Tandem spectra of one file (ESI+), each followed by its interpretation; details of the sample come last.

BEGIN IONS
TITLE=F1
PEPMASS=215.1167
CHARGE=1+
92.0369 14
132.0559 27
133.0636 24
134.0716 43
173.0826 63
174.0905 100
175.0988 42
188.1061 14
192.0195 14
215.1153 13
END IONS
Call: Mass differences fit HCN to 188.1061. Small ions: 173.0826 C9H9N4+. Retention 7.7 min.

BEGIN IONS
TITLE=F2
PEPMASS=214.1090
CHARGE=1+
132.0560 65 C7H6N3+ (C4H6N2 lost)
133.0637 26 C7H7N3+•
134.0714 27 C7H8N3+ (C4H4N2 lost)
173.0824 100 C9H9N4+ (C2H3N lost)
174.0905 99 C9H10N4+•
175.0982 22 C9H11N4+ (C2HN lost)
187.0982 18 C10H11N4+ (HCN lost)
188.1059 17 C10H12N4+•
192.0197 18
214.1090 41 precursor
END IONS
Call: Ion formula C11H12N5+; adduct and structure open. A better scan would help confirm this. Retention 7.8 min.

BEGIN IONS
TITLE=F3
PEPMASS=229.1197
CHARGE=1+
95.0856 12 C7H11+
106.0401 24 C5H4N3+
122.0714 12 C6H8N3+
147.0668 76 C7H7N4+ (C4H6N2 lost)
147.0791 11 C8H9N3+•
149.0823 13 C7H9N4+ (C4H4N2 lost)
187.0980 37 C10H11N4+ (CH2N2 lost)
188.0939 35 C9H10N5+ (C2H3N lost)
188.1063 100 C10H12N4+•
229.1195 25 precursor
END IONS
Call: Tentative composition C11H13N6+. This spectrum alone may not be enough to confirm it. Retention 7.8 min.

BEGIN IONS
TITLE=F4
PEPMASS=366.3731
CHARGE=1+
57.0703 2
83.0857 4
88.0759 6 C4H10NO+
116.1075 3
191.1211 2
199.9665 2
284.2949 100 C18H38NO+ (C6H10 lost)
285.2981 19
287.3135 2
366.3734 89 precursor
END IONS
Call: [M+H]+ of C24H47NO; probably N-cyclohexyloctadecanamide, CCCCCCCCCCCCCCCCCC(=O)NC1CCCCC1 or a near isomer. Retention 7.8 min.
Structure candidates for C24H47NO [M+H]+, most likely first: N-cyclohexyloctadecanamide, CCCCCCCCCCCCCCCCCC(=O)NC1CCCCC1 (78%) | something else (22%)

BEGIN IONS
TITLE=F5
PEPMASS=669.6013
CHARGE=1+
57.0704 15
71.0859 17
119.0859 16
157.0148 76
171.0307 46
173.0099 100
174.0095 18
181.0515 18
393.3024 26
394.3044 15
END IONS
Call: Small ions: 119.0859 C9H11+, 71.0859 C5H11+, 57.0704 C4H9+. Retention 7.9 min.

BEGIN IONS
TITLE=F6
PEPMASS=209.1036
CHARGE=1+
85.0761 10 C4H9N2+
97.0762 12 C5H9N2+
98.0714 10 C4H8N3+
111.0920 10 C6H11N2+ (C3H2N2O2 lost)
122.0715 17 C6H8N3+ (C3H5NO2 lost)
124.0874 16 C6H10N3+ (C3H3NO2 lost)
138.1029 11 C7H12N3+ (C2HNO2 lost)
150.0665 19 C7H8N3O+ (C2H5NO lost)
163.0979 23 C8H11N4+ (CH2O2 lost)
168.0770 100 C7H10N3O2+ (C2H3N lost)
END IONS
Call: Tentative composition C9H13N4O2+. A better scan would help confirm this. Retention 7.9 min.

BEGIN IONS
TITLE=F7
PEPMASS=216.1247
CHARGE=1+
97.0761 35 C5H9N2+
134.0715 91 C7H8N3+ (C4H6N2 lost)
135.0669 33 C6H7N4+ (C5H7N lost)
136.0874 32 C7H10N3+ (C4H4N2 lost)
173.0827 42 C9H9N4+ (C2H5N lost)
174.0905 66 C9H10N4+•
175.0986 100 C9H11N4+ (C2H3N lost)
176.0935 43 C8H10N5+ (C3H4 lost)
200.1061 33 C11H12N4+•
216.1244 77 precursor
END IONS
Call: Tentative composition C11H14N5+. This spectrum alone may not be enough to confirm it. Retention 7.9 min.

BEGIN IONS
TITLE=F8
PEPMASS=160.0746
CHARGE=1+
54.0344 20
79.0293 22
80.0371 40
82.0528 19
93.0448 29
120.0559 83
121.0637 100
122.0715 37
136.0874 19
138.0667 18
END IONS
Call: Small ions: 120.0559 C6H6N3+, 93.0448 C5H5N2+, 54.0344 C3H4N+. Retention 7.9 min.

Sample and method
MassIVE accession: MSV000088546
